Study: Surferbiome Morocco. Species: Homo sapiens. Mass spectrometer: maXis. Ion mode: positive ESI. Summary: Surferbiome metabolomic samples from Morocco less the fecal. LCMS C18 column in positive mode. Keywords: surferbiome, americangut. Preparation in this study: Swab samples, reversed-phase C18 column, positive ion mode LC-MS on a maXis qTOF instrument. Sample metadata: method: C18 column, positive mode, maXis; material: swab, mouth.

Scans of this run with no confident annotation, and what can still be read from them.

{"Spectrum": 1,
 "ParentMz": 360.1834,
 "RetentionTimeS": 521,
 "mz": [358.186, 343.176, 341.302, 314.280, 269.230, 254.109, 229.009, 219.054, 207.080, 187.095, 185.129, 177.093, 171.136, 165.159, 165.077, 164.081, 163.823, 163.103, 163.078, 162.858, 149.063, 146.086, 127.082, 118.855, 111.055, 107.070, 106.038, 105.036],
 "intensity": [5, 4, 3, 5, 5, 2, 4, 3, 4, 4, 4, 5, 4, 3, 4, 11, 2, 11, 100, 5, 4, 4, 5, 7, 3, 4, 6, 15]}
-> Ion formula C20H26NO5+; adduct and structure open. A better scan would help confirm this. Estimated probability 0.90.
Peak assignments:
177.093 C11H13O2+
163.078 C10H11O2+

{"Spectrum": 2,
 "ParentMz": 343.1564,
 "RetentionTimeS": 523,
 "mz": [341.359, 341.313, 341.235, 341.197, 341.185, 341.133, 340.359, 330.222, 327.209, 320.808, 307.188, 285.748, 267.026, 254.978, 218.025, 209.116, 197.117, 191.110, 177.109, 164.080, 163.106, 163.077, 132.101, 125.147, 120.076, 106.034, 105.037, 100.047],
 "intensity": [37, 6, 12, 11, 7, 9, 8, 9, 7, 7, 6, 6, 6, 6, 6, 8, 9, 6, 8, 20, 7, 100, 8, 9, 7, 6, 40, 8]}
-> Tentatively Di(propylene glycol) dibenzoate, CC(COCC(C)OC(=O)c1ccccc1)OC(=O)c1ccccc1 (C20H22O5, [M+H]+). Some main peaks are unassigned, so the spectrum may be mixed.

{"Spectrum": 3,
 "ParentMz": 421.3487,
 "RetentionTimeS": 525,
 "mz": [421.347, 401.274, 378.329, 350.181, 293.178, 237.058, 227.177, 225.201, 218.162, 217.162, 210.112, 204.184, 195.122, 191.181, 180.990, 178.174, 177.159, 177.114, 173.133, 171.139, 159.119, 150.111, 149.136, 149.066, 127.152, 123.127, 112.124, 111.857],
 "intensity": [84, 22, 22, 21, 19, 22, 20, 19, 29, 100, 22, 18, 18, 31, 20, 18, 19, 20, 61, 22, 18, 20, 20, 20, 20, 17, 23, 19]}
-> Tentative composition C30H45O+. A better scan would help confirm this. Some main peaks are unassigned, so the spectrum may be mixed.

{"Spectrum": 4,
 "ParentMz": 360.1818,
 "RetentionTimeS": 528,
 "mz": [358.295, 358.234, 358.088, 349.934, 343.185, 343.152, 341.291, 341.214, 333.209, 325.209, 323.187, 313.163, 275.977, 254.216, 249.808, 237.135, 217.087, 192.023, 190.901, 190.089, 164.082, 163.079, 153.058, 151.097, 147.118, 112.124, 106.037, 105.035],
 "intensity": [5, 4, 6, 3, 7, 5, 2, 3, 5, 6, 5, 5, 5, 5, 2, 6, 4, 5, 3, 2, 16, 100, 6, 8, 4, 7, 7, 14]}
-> Tentative composition C20H26NO5+. Some main peaks are unassigned, so the spectrum may be mixed.

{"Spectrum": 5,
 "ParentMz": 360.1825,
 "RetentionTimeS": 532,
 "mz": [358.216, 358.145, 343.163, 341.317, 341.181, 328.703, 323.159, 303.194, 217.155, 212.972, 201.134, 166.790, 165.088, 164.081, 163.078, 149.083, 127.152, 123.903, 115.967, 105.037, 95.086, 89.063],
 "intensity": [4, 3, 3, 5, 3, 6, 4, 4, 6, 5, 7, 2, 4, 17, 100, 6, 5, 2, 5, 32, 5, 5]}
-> Tentative composition C20H26NO5+. A better scan would help confirm this. Estimated probability 0.88.
Peak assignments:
163.078 C10H11O2+
149.083 C6H13O4+
95.086 C7H11+

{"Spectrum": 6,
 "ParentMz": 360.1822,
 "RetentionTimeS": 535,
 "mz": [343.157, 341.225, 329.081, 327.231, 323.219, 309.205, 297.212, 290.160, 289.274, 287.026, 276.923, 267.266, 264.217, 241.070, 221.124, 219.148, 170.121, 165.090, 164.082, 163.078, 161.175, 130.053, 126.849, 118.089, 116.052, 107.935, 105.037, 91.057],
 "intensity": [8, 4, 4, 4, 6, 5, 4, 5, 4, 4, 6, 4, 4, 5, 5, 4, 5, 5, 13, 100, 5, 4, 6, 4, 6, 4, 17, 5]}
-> Tentative composition C20H26NO5+. Estimated probability 0.81.
Peak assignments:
343.157 C20H23O5+ (NH3 lost)
163.078 C10H11O2+
118.089 C5H12NO2+
116.052 C8H6N+

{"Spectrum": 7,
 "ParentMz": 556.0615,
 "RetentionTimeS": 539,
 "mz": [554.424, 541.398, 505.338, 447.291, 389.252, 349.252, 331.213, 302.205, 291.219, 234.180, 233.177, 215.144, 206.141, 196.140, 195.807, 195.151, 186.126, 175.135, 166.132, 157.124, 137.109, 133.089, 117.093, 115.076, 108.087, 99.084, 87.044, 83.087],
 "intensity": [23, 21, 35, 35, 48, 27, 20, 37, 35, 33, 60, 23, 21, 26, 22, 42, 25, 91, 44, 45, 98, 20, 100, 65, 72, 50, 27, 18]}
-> By mass alone: 137.109 C8H13N2+, 117.093 C6H13O2+, 87.044 C4H7O2+, 83.087 C6H11+.

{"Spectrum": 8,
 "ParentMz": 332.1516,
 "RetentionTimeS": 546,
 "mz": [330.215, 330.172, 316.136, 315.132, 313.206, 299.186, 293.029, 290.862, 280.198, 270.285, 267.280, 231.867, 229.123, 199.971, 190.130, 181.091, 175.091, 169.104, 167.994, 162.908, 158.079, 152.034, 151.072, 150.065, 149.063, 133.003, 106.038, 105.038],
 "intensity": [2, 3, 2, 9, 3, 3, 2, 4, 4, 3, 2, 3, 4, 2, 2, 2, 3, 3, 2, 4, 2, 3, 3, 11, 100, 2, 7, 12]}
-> Ion formula C18H22NO5+; adduct and structure open. A better scan would help confirm this. Estimated probability 0.93.
Possible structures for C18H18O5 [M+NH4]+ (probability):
Diethylene glycol dibenzoate, O=C(OCCOCCOC(=O)c1ccccc1)c1ccccc1, p=30%
not listed, p=70%
Peak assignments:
149.063 C9H9O2+

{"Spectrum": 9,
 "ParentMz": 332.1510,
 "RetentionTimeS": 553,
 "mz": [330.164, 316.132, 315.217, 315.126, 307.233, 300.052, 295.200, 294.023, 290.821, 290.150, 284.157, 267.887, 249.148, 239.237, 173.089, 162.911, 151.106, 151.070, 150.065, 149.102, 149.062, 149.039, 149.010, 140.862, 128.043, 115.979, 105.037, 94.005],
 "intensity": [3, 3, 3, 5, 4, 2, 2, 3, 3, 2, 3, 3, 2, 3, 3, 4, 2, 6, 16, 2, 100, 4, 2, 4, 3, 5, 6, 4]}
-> Tentative composition C18H22NO5+. Another ion of the same compound would help confirm this. Estimated probability 0.52.
Peak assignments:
315.126 C18H19O5+ (NH3 lost)
149.062 C9H9O2+

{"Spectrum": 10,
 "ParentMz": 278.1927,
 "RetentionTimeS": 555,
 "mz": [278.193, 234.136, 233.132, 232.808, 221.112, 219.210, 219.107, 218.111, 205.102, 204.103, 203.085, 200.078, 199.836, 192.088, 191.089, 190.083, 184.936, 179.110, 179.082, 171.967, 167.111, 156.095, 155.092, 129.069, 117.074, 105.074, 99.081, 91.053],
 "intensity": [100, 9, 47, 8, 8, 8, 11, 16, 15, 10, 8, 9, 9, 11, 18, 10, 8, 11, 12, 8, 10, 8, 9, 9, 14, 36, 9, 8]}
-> Ion formula C20H24N+; adduct and structure open.

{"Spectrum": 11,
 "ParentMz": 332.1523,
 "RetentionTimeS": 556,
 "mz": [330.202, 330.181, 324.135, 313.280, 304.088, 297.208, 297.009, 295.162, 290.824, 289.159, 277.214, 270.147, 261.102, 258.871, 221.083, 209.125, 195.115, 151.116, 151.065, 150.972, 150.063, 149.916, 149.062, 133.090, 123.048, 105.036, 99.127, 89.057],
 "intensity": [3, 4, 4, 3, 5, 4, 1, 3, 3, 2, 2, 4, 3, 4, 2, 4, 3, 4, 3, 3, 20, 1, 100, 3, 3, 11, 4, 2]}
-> [M+NH4]+ of C18H18O5, probably Diethylene glycol dibenzoate, O=C(OCCOCCOC(=O)c1ccccc1)c1ccccc1. A better scan would help confirm this. Estimated probability 0.73.
Possible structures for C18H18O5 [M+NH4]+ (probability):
Diethylene glycol dibenzoate, O=C(OCCOCCOC(=O)c1ccccc1)c1ccccc1, p=73%
not listed, p=27%
Peak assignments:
149.062 C9H9O2+ (*CCOC(=O)c1ccccc1)

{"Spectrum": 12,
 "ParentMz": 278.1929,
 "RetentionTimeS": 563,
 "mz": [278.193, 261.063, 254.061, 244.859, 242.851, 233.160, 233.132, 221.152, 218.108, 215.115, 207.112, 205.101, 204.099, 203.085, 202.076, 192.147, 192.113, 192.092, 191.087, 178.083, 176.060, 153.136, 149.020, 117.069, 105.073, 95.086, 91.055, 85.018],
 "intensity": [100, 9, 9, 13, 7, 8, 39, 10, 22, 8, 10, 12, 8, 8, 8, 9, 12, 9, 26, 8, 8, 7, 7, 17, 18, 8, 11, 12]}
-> Ion formula C20H24N+; adduct and structure open.

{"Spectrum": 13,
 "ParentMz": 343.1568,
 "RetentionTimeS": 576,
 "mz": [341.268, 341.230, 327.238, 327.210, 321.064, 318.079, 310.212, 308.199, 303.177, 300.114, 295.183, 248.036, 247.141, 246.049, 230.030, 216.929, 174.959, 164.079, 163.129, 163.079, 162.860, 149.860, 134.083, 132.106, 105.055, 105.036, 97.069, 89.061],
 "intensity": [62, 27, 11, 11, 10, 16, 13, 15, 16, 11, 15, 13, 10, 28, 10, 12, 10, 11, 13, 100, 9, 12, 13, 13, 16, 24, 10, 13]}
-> Ion formula C20H23O5+; adduct and structure open. A better scan would help confirm this. Some main peaks are unassigned, so the spectrum may be mixed.

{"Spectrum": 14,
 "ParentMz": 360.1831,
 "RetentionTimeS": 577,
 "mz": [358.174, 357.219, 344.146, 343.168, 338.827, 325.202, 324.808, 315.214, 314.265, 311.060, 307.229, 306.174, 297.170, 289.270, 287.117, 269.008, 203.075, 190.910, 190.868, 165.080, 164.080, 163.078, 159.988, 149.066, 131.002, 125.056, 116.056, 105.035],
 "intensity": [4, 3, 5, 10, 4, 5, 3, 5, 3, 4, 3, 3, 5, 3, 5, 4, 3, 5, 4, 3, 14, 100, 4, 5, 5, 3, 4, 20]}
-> Ion formula C20H26NO5+; adduct and structure open. A better scan would help confirm this. Estimated probability 0.93.
Peak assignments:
163.078 C10H11O2+
105.035 C7H5O+

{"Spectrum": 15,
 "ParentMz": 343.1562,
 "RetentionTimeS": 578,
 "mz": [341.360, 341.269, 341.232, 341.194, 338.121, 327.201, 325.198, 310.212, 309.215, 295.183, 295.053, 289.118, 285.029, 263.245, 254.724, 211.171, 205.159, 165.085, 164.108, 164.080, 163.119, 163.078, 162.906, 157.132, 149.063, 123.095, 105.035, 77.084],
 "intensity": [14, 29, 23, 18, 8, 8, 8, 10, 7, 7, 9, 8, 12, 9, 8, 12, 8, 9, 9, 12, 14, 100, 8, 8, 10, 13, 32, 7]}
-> [M+H]+ of C20H22O5; probably Di(propylene glycol) dibenzoate, CC(COCC(C)OC(=O)c1ccccc1)OC(=O)c1ccccc1 or a near isomer.

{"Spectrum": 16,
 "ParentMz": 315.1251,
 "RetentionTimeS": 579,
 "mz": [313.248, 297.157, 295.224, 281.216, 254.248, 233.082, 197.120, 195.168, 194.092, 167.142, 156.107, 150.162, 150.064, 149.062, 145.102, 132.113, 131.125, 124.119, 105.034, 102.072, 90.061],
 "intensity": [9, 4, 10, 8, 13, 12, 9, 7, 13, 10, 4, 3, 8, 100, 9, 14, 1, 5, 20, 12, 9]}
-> Tentatively Diethylene glycol dibenzoate, O=C(OCCOCCOC(=O)c1ccccc1)c1ccccc1 (C18H18O5, [M+H]+). Estimated probability 0.70.
Possible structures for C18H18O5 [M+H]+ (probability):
Diethylene glycol dibenzoate, O=C(OCCOCCOC(=O)c1ccccc1)c1ccccc1, p=70%
not listed, p=30%
Peak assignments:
233.082 C13H13O4+ (C5H6O lost)
149.062 C9H9O2+
145.102 C11H13+
105.034 C7H5O+
